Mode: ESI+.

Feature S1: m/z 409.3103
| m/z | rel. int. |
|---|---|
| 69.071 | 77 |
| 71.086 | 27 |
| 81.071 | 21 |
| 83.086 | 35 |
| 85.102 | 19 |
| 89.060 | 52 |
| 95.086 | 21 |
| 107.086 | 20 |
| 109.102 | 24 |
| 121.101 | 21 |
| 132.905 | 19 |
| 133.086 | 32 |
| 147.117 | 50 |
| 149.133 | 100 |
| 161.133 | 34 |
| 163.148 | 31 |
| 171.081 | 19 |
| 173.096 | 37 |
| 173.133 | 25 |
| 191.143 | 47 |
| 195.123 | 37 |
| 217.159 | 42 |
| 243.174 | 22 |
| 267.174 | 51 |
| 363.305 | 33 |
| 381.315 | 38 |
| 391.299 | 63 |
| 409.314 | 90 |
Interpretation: Composition C28H41O2+; not identified further. A better scan would help confirm this. It comes off at 56.7 min.
Fragment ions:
- 409.314 precursor
- 391.299 C28H39O+ (H2O lost)
- 381.315 C27H41O+ (CO lost)
- 363.305 C27H39+ (CH2O2 lost)
- 267.174 C19H23O+ (C9H18O lost)
- 217.159 C15H21O+ (C13H20O lost)
- 191.143 C13H19O+
- 173.133 C13H17+
- 173.096 C12H13O+
- 171.081 C12H11O+
- 163.148 C12H19+
- 161.133 C12H17+
- 149.133 C11H17+
- 147.117 C11H15+
- 121.101 C9H13+
- 109.102 C8H13+
- 107.086 C8H11+
- 95.086 C7H11+
- 85.102 C6H13+
- 83.086 C6H11+
- 81.071 C6H9+
- 71.086 C5H11+
- 69.071 C5H9+

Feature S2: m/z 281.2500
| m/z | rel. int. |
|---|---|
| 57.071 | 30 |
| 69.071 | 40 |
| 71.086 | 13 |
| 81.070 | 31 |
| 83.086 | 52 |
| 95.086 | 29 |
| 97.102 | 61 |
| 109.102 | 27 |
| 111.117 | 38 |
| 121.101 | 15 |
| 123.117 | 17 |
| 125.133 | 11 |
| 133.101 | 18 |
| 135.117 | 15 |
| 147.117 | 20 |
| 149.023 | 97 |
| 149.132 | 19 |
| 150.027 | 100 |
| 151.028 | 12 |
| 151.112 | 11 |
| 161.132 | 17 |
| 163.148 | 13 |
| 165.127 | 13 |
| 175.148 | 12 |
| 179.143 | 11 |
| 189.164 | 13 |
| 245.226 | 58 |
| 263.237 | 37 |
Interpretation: By mass alone: 83.086 C6H11+, 81.070 C6H9+, 71.086 C5H11+, 69.071 C5H9+, 57.071 C4H9+. It comes off at 56.8 min.

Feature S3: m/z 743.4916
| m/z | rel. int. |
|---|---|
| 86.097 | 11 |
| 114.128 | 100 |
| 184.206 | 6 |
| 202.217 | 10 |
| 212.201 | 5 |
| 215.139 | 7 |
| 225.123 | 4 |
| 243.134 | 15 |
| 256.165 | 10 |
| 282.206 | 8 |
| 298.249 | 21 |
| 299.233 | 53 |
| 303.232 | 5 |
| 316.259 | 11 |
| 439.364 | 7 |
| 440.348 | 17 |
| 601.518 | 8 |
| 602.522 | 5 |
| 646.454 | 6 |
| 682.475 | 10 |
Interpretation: Best ion formula, uncertain: C36H67N6O10+. It comes off at 56.9 min.
Fragment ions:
- 682.475 C35H64N5O8+ (CH3NO2 lost)
- 439.364 C24H47N4O3+
- 316.259 C16H34N3O3+
- 303.232 C20H31O2+
- 299.233 C16H31N2O3+
- 282.206 C16H28NO3+
- 256.165 C12H22N3O3+
- 243.134 C11H19N2O4+
- 225.123 C11H17N2O3+
- 215.139 C10H19N2O3+
- 212.201 C13H26NO+
- 202.217 C12H28NO+
- 184.206 C12H26N+
- 114.128 C7H16N+
- 86.097 C5H12N+

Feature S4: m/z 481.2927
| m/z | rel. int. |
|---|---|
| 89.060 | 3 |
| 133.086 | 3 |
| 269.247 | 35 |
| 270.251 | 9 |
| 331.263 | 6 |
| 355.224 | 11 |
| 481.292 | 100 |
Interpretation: Best ion formula, uncertain: C28H42NaO5+. Another ion of the same compound would help confirm this. It comes off at 57.0 min.
Fragment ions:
- 481.292 precursor
- 355.224 C21H32NaO3+ (C7H10O2 lost)
- 269.247 C17H33O2+

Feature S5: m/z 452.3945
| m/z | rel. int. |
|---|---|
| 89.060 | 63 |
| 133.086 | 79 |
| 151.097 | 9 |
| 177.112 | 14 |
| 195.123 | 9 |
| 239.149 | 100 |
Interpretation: Likely CCCCCCCCCCCCCCOCCOCCOCCOCCOCCO or a close isomer (C24H50O6, [M+NH4]+). Likely class: Organooxygen compounds. It comes off at 57.0 min.
Chance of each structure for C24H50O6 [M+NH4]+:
- CCCCCCCCCCCCCCOCCOCCOCCOCCOCCO: 75%
- other: 25%
Fragment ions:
- 239.149 C10H23O6+
- 195.123 C8H19O5+
- 151.097 C6H15O4+

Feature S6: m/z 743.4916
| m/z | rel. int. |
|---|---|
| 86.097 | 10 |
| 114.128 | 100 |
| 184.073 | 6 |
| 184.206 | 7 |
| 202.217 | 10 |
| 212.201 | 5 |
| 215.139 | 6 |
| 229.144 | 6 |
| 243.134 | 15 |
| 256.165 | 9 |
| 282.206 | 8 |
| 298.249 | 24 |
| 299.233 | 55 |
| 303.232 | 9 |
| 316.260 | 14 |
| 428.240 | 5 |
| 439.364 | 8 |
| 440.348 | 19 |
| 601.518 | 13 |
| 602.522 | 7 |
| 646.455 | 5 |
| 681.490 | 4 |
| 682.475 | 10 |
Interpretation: By mass alone: 114.128 C7H16N+, 86.097 C5H12N+. It comes off at 57.1 min.

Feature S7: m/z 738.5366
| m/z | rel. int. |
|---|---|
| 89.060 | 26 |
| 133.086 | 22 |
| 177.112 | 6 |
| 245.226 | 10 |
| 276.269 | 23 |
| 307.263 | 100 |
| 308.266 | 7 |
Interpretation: Best ion formula, uncertain: C38H76NO12+. It comes off at 57.1 min.
Fragment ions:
- 307.263 C20H35O2+
- 276.269 C19H34N+
- 245.226 C18H29+
- 177.112 C8H17O4+
- 133.086 C6H13O3+
- 89.060 C4H9O2+

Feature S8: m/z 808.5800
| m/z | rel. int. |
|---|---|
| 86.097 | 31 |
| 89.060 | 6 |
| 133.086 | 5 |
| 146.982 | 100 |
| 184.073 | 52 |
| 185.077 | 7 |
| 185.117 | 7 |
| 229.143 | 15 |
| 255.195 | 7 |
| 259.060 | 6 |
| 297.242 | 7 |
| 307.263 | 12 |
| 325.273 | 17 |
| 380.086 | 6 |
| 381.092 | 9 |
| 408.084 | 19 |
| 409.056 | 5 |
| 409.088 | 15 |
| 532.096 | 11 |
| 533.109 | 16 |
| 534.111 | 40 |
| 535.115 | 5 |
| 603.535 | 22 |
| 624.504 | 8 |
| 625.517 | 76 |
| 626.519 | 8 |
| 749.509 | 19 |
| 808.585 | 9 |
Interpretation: Mass differences fit C3H9N to 749.509. By mass alone: 89.060 C4H9O2+, 86.097 C5H12N+. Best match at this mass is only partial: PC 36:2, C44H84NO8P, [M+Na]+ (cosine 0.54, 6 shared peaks). It comes off at 57.2 min.

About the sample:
Sample origin: Aspergillus nidulans
Acquired on: Q Exactive
Preparation in this study: Organic solvent extracts of fungal cultures analysed by LC-MS/MS on a Q Exactive.
Study design: Aspergillus nidulans wild type is compared with a strain in which the histone deacetylase RpdA is knocked down, to see how HDAC loss changes the secondary metabolome. Three biological replicates of each strain were extracted with organic solvent.
Sample metadata: genotype: rpdA knockdown; strain: FGSC A4; extract: organic solvent extract
Data set: Effect of HDAC inhibition on metabolome of Aspergillus nidulans and discovery of many aspercryptins
Tags: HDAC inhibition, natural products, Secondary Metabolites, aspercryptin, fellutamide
